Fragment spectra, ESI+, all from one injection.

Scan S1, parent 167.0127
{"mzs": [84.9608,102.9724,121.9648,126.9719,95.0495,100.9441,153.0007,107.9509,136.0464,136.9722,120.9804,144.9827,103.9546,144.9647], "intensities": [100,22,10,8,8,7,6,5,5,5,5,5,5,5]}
Reads as calcium adduct ion (CaC5H7N2O2+). A better scan would help confirm this. Estimated probability 0.72. RT = 579 s

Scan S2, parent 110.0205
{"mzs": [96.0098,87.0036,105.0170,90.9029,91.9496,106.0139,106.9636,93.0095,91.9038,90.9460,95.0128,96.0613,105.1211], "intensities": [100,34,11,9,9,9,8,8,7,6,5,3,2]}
Reads as magnesium adduct ion (MgC2H4N3O+). A better scan would help confirm this. Estimated probability 0.90. RT = 594 s

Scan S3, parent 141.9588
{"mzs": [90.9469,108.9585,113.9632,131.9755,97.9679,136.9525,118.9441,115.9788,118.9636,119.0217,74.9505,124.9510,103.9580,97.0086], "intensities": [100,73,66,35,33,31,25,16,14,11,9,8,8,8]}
Reads as inorganic or metal-containing ion. Estimated probability 0.80. RT = 577 s

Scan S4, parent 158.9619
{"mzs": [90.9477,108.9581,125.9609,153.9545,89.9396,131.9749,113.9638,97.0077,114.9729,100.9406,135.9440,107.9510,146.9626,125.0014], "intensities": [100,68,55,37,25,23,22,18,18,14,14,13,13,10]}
Reads as inorganic or metal-containing ion. Estimated probability 0.80. RT = 583 s

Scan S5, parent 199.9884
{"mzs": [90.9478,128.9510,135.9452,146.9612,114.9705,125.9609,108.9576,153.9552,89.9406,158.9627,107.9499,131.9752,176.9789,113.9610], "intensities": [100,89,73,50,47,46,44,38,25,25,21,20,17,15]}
Reads as inorganic or metal-containing ion. A better scan would help confirm this. Estimated probability 0.78. RT = 590 s

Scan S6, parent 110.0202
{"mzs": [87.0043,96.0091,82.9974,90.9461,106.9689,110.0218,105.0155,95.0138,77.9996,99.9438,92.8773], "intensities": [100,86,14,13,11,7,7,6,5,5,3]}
Reads as magnesium adduct ion (MgC2H4N3O+). Estimated probability 0.92. RT = 596 s

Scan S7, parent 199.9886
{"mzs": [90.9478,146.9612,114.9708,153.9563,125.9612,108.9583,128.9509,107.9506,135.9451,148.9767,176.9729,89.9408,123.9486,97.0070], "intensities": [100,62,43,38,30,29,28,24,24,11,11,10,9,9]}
Reads as inorganic or metal-containing ion. Estimated probability 0.80. RT = 593 s

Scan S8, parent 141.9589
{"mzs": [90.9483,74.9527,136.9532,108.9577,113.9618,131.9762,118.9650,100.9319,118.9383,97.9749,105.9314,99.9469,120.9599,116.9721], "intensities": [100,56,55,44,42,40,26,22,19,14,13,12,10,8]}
Reads as inorganic or metal-containing ion. Estimated probability 0.80. RT = 573 s

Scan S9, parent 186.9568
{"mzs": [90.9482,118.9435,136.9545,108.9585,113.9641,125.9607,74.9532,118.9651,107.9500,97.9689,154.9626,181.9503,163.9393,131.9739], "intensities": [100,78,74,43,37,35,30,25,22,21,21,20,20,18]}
Reads as inorganic or metal-containing ion. Estimated probability 0.80. RT = 589 s

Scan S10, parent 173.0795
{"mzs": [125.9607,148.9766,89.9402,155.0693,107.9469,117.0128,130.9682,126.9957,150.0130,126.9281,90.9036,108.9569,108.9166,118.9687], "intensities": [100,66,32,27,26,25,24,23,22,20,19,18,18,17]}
Best ion formula, uncertain: C8H13O4+. This spectrum alone may not be enough to confirm it. Much of the strong signal is not assigned to this ion. RT = 570 s

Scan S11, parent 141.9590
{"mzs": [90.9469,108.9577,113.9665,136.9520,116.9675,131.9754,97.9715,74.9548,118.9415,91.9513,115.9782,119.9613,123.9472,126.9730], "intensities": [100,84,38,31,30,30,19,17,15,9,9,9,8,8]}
Reads as inorganic or metal-containing ion. Estimated probability 0.80. RT = 576 s

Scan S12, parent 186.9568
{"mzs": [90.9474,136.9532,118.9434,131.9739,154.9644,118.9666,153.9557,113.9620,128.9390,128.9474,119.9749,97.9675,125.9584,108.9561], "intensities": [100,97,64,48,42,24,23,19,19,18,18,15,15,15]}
Reads as inorganic or metal-containing ion. Estimated probability 0.80. RT = 588 s

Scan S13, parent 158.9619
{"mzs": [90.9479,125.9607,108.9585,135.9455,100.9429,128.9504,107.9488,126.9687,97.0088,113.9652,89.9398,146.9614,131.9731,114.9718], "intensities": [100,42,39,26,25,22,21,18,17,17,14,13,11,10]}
Reads as inorganic or metal-containing ion. Estimated probability 0.80. RT = 584 s

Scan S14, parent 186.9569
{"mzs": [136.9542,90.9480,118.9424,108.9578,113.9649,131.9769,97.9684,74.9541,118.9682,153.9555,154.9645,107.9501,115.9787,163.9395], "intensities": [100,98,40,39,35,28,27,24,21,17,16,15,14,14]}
Reads as inorganic or metal-containing ion. Estimated probability 0.80. RT = 585 s

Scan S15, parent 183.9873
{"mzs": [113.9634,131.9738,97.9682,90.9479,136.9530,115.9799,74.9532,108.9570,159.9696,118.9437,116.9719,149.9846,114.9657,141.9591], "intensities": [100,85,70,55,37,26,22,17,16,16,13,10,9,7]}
Reads as inorganic or metal-containing ion. Estimated probability 0.80. RT = 594 s

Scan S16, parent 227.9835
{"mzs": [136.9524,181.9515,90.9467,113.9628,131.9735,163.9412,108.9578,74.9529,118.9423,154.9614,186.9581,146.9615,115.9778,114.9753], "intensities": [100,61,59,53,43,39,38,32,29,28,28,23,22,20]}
Reads as inorganic or metal-containing ion. Estimated probability 0.80. RT = 582 s

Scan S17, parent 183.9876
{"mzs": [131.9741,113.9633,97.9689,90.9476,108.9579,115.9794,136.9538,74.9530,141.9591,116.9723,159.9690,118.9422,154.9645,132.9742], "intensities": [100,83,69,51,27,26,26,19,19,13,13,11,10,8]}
Reads as inorganic or metal-containing ion. Estimated probability 0.80. RT = 595 s

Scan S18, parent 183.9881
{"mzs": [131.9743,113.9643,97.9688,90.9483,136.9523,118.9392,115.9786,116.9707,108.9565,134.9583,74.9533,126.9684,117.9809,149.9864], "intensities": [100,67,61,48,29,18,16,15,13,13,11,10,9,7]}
Reads as inorganic or metal-containing ion. Estimated probability 0.80. RT = 571 s

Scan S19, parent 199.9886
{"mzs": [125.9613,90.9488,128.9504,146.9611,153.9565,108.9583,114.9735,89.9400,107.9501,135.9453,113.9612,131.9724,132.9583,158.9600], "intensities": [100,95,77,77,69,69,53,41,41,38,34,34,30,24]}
Reads as inorganic or metal-containing ion. Estimated probability 0.80. RT = 589 s

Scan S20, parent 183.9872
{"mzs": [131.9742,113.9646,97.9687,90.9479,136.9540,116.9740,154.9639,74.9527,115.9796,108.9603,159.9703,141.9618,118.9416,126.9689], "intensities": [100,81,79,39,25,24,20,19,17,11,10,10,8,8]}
Reads as inorganic or metal-containing ion. Estimated probability 0.80. RT = 583 s

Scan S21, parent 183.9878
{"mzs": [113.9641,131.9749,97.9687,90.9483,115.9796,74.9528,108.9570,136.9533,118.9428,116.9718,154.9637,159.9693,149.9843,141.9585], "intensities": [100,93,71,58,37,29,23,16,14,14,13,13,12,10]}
Reads as inorganic or metal-containing ion. Estimated probability 0.80. RT = 597 s

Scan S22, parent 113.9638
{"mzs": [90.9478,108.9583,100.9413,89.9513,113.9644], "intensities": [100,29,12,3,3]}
Reads as inorganic or metal-containing ion. Estimated probability 0.80. RT = 569 s

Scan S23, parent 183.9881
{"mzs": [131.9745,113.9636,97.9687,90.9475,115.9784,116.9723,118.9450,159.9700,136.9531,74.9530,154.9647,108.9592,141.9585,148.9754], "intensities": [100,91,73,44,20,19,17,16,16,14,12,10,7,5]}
Reads as inorganic or metal-containing ion. Estimated probability 0.80. RT = 593 s

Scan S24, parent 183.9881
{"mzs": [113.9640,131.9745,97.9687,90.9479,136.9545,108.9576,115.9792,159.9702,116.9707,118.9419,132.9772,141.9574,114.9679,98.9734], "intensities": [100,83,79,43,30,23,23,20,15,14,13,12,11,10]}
Reads as inorganic or metal-containing ion. Estimated probability 0.80. RT = 581 s

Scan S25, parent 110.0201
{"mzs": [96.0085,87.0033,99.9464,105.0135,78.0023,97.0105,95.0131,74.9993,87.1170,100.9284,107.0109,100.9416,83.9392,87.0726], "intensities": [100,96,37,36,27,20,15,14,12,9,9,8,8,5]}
Reads as magnesium adduct ion (MgC2H7O2Na+). A better scan would help confirm this. Estimated probability 0.79. RT = 591 s

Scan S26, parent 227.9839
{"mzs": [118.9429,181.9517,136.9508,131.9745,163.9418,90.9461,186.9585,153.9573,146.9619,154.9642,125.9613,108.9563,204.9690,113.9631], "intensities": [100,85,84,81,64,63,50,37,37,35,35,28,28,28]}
Reads as inorganic or metal-containing ion. Estimated probability 0.80. RT = 579 s

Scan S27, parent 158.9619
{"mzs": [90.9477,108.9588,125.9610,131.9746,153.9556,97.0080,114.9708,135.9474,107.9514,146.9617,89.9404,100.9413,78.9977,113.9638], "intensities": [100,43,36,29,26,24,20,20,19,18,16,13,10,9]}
Reads as inorganic or metal-containing ion. Estimated probability 0.80. RT = 581 s

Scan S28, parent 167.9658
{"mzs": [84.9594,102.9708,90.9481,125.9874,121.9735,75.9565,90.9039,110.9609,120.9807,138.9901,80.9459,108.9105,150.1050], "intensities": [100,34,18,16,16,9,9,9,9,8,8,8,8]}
Reads as inorganic or metal-containing ion. Estimated probability 0.80. RT = 580 s

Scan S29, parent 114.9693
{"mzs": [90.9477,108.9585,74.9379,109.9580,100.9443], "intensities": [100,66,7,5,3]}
Reads as inorganic or metal-containing ion. A better scan would help confirm this. Estimated probability 0.67. RT = 599 s

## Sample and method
Mass spectrometer: maXis
Run type: blank
Data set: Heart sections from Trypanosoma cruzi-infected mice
